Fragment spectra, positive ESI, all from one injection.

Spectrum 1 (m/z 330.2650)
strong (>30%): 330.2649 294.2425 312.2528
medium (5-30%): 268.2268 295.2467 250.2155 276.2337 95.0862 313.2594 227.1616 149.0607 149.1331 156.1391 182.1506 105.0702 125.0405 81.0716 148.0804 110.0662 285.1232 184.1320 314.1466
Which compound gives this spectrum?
Best ion formula, uncertain: C18H36NO4+. Retention 3.7 min.

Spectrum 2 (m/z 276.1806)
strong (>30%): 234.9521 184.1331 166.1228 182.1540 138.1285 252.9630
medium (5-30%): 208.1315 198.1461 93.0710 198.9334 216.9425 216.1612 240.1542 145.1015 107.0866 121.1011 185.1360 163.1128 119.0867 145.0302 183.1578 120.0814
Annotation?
Fragment formulas: 184.1331 C10H18NO2+, 182.1540 C11H20NO+, 166.1228 C10H16NO+, 138.1285 C9H16N+. Best ion formula, uncertain: C13H26NO5+. Retention 3.6 min.

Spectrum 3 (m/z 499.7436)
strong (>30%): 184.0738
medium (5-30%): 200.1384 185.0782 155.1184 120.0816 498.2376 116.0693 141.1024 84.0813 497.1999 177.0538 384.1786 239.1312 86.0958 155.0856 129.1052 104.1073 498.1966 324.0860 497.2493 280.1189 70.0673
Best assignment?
Low-mass fragments fit 155.1184 C8H15N2O+, 141.1024 C7H13N2O+, 84.0813 C5H10N+. Retention 3.1 min.

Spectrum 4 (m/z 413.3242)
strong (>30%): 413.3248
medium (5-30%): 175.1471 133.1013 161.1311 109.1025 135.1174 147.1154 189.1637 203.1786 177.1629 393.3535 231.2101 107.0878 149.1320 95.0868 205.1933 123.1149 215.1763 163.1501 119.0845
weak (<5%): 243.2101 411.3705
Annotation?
Low-mass fragments fit 149.1320 C11H17+, 135.1174 C10H15+, 133.1013 C10H13+. Retention 8.3 min.

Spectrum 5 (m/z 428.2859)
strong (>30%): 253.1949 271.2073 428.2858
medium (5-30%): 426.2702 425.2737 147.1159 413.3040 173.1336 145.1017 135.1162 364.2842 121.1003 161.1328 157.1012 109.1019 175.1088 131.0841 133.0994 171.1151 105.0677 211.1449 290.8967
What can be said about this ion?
Low-mass fragments fit 161.1328 C12H17+, 145.1017 C11H13+, 135.1162 C10H15+. Retention 6.9 min.

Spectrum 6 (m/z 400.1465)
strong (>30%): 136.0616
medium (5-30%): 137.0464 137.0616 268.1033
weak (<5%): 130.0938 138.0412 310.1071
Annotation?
Assigned ions: 137.0464 C5H5N4O+, 136.0616 C5H6N5+. Tentatively Nc1ncnc2c1ncn2C1OC(COC2OC(CO)C(O)C2O)C(O)C1O or a related isomer (C15H21N5O8, [M+H]+). Likely class: Purine nucleosides. Retention 0.7 min.
Ranked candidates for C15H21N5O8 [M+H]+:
- Nc1ncnc2c1ncn2C1OC(COC2OC(CO)C(O)C2O)C(O)C1O: 27%
- Nc1ncnc2c1ncn2C1OC(CO)C(OC2OC(CO)C(O)C2O)C1O: 18%
- Nc1ncnc2c1ncn2C1OC(CO)C(O)C1OC1OC(CO)C(O)C1O: 11%
- Nc1ncnc2c1ncn2C1OC(COC2OCC(O)C(O)C2O)C(O)C1O: 4%
- OCC1OC(Nc2ncnc3c2ncn3C2OC(CO)C(O)C2O)C(O)C1O: 4%
- something else: 36%

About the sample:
Sample origin: Mus musculus
Instrument: maXis
Preparation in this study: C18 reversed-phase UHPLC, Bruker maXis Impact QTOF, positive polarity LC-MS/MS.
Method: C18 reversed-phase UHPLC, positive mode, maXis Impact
Dataset: SEED - Role of type I and type II natural killer T (NKT) cells in NASH (Non-alcoholic steatohepatitis)
MassIVE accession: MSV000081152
